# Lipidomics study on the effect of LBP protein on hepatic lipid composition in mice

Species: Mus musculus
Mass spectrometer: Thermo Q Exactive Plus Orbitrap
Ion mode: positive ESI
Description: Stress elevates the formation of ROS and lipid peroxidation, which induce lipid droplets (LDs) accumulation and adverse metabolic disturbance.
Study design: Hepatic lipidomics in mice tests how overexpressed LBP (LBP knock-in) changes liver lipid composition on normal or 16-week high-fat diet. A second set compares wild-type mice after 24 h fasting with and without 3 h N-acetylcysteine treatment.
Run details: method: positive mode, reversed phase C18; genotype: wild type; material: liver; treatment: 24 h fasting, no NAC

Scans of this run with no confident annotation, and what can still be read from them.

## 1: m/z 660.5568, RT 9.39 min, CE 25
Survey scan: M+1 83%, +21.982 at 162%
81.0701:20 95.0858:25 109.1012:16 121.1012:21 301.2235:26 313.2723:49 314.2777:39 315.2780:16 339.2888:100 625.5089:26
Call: Ion formula probably C41H74NO5+.
Fragment ions: m/z 81.0701 C6H9+; m/z 95.0858 C7H11+; m/z 109.1012 C8H13+; m/z 121.1012 C9H13+; m/z 339.2888 C21H39O3+

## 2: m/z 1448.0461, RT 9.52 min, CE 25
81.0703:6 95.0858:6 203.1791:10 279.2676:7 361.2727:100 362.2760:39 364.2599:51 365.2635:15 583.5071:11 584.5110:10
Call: A weak lead: PE O-36:5, C41H74NO7P, [2M+H]+. This ion alone may not settle the call. (p = 0.50).
Fragment ions: m/z 81.0703 C6H9+; m/z 95.0858 C7H11+; m/z 203.1791 C15H23+; m/z 279.2676 C19H35O+; m/z 361.2727 C23H37O3+; m/z 364.2599 C22H36O4+•

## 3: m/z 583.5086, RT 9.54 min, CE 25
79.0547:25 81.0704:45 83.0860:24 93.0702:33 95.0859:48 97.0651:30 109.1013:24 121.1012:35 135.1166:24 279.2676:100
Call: Ranked ion formulas (unconfirmed): C39H67O3+ (100% of fragment height). The first would be C39H66O3 as [M+H]+. If C39H67O3+: fragments: 279.2676 C19H35O+, 135.1166 C10H15+, 121.1012 C9H13+, 109.1013 C8H13+, 97.0651 C6H9O+, 95.0859 C7H11+, 93.0702 C7H9+, 83.0860 C6H11+, 81.0704 C6H9+, 79.0547 C6H7+. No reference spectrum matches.

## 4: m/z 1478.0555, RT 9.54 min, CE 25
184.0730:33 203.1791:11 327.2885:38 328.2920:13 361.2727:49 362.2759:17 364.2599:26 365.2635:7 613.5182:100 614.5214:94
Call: Formula: undetermined. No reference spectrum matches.

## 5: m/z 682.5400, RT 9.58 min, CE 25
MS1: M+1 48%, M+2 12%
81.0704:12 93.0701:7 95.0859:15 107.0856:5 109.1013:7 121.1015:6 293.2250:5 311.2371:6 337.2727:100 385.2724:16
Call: The ion is C43H72NO5+.

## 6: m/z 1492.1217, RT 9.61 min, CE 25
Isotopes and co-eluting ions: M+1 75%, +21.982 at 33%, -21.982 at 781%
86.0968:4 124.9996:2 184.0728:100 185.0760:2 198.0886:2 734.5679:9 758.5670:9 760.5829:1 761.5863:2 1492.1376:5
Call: Probably PC 33:1, C41H80NO8P, as [2M+H]+. This ion alone may not settle the call. (p = 0.82).
Fragment ions: m/z 184.0728 C5H15NO4P+; m/z 1492.1376 precursor

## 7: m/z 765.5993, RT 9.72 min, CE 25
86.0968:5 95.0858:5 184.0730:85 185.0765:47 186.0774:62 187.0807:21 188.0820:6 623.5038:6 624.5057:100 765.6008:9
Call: By mass alone: 95.0858 C7H11+, 86.0968 C5H12N+. Formula: undetermined. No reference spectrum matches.

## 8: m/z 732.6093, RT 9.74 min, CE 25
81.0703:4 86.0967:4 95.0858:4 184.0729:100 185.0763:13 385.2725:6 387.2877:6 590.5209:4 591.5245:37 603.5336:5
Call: The ion is C41H84N2O6P+. Class: Sphingolipids. What was isolated is the M+1 isotope of that ion. (p = 0.96) The spectrum may be mixed.

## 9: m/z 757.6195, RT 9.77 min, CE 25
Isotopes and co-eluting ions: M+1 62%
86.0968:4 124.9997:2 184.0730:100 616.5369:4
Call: Ion C43H86N2O6P+, likely [M+H]+ of C43H85N2O6P; structure open. Class: Sphingolipids. (p = 0.89).
Fragment ions: m/z 184.0730 C5H15NO4P+

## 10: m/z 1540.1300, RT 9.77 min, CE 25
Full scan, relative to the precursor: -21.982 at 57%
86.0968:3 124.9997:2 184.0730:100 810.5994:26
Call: Probably PE 38:3, C43H80NO8P, as [2M+H]+. This ion alone may not settle the call. (p = 0.87).
Fragment ions: m/z 184.0730 C5H15NO4P+

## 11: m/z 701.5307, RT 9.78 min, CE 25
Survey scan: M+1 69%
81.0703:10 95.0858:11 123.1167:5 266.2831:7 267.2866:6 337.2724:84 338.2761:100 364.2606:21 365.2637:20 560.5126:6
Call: The ion is C39H75NO7P+. What was isolated is the M+1 isotope of that ion.

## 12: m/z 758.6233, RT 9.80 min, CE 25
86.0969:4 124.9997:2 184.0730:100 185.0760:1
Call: Probably SM 38:2;O2, C43H85N2O6P, as [M+H]+. What was isolated is the M+1 isotope of that ion. (p = 0.82) The spectrum may be mixed.

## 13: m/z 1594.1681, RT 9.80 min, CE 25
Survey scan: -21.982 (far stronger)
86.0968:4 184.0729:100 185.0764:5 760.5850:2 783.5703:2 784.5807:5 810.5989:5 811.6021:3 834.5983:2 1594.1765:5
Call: Probably PC 36:2, C44H84NO8P, as [2M+Na]+. This ion alone may not settle the call. (p = 0.89)

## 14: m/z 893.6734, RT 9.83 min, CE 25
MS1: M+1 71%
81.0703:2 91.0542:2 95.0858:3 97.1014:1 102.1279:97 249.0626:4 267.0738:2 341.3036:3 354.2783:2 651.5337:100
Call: Ion formula probably C51H94N2O8P+.
Fragment ions: m/z 102.1279 C6H16N+

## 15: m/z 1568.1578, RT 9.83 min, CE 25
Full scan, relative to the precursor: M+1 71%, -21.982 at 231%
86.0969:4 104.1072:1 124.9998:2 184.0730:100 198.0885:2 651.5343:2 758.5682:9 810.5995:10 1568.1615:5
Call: Probably PC 36:3, C44H82NO8P, as [2M+H]+. This ion alone may not settle the call. (p = 0.77).
Fragment ions: m/z 86.0969 C5H12N+; m/z 184.0730 C5H15NO4P+; m/z 1568.1615 precursor

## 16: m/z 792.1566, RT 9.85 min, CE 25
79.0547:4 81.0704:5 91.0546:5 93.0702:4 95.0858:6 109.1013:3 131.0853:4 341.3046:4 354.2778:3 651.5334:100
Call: By mass alone: 95.0858 C7H11+, 91.0546 C7H7+. Formula: undetermined. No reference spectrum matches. The spectrum may be mixed.

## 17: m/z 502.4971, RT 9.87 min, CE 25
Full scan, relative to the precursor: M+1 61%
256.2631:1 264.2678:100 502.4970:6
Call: The ion is C34H64NO+.

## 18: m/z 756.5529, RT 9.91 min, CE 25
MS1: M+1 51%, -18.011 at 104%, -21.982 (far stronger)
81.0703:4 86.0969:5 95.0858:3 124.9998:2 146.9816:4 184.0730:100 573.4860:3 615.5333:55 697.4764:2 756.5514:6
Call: The ion is C42H79NO8P+. Class: Glycerophospholipids. A better scan would help confirm this. (p = 0.97).
Fragment ions: m/z 86.0969 C5H12N+; m/z 184.0730 C5H15NO4P+; m/z 615.5333 C40H71O4+; m/z 756.5514 precursor

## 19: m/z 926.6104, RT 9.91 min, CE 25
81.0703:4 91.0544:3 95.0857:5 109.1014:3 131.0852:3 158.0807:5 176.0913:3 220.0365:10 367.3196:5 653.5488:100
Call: Ion formula probably C50H89NO12P+. (p = 0.89).
Fragment ions: m/z 95.0857 C7H11+; m/z 158.0807 C7H12NO3+; m/z 220.0365 C7H11NO5P+; m/z 367.3196 C23H43O3+

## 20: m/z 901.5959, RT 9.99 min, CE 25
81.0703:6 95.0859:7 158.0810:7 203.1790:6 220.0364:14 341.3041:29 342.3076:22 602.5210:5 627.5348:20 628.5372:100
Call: Ion C48H87NO12P+, likely [M+H]+ of C48H86NO12P; structure open. Class: Glycerophospholipids. What was isolated is the M+1 isotope of that ion. (p = 0.72)

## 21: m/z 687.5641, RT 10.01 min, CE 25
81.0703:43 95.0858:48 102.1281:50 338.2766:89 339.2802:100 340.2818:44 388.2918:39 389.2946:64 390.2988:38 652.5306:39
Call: Mass differences fit H2O + NH3 to 652.5306. By mass alone: 102.1281 C6H16N+, 95.0858 C7H11+, 81.0703 C6H9+. Formula: undetermined. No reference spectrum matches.

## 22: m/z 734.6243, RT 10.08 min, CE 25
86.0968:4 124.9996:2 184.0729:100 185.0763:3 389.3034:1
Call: Lipid SM 36:0;O2 (C41H85N2O6P, [M+H]+); chains and positions are not fixed. What was isolated is the M+1 isotope of that ion. (p = 0.93) The spectrum may be mixed.

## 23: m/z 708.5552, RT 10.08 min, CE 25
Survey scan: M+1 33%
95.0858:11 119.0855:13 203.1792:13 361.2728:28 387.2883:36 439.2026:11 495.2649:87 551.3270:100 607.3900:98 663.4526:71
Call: Ion formula probably C45H74NO5+. Some main peaks are unassigned, so the spectrum may be mixed.

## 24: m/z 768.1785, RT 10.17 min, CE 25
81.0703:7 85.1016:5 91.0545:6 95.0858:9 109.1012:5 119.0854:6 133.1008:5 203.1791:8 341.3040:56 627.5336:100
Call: By mass alone: 119.0854 C9H11+, 95.0858 C7H11+, 91.0545 C7H7+, 81.0703 C6H9+. Formula: undetermined. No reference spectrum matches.

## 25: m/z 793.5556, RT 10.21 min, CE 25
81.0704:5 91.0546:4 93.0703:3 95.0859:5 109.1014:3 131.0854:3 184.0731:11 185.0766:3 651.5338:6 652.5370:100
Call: The ion is C45H79NO8P+. Class: Glycerophospholipids. What was isolated is the M+1 isotope of that ion. (p = 0.97)

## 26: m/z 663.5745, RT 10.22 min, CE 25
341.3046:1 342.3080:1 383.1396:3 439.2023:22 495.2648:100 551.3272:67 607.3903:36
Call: The ion is C41H76NO5+. What was isolated is the M+1 isotope of that ion. The spectrum may be mixed.

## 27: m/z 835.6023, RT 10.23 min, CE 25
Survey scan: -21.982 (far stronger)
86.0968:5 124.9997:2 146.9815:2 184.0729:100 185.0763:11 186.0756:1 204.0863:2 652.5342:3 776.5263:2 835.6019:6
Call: Lipid PC 40:6 (C48H84NO8P, [M+H]+); chains and positions are not fixed. What was isolated is the M+1 isotope of that ion. (p = 0.91)

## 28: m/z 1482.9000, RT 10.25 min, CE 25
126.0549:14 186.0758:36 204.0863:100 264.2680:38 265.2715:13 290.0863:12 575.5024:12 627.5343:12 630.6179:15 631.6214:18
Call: Ion C73H132N3O27+, likely [M+H]+ of C73H131N3O27; structure open. (p = 0.73).
Structure candidates for C73H131N3O27 [M+H]+, most likely first: CCCCCCCCC=CCCCCCCCCCCCCCC(=O)NC(COC1OC(CO)C(OC2OC(CO)C(OC3OC(CO)C(O)C(O)C3NC(C)=O)C(OC3(C(=O)O)CC(O)C(NC(=O)CO)C(C(O)C(O)CO)O3)C2O)C(O)C1O)C(O)C=CCCCCCCCCCCCCC: 0.10; something else: 0.90
Fragment ions: m/z 126.0549 C6H8NO2+; m/z 186.0758 C8H12NO4+; m/z 204.0863 C8H14NO5+; m/z 264.2680 C18H34N+; m/z 290.0863 C11H16NO8+

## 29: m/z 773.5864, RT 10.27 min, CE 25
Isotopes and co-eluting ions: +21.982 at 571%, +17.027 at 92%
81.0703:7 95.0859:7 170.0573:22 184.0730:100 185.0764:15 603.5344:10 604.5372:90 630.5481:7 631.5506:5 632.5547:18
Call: The ion is C43H83NO8P+. Class: Glycerophospholipids. What was isolated is the M+1 isotope of that ion. (p = 0.96)

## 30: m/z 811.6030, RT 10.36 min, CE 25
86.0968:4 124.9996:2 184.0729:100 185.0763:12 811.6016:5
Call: Lipid PC 38:4 (C46H84NO8P, [M+H]+); chains and positions are not fixed. What was isolated is the M+1 isotope of that ion. (p = 0.93)
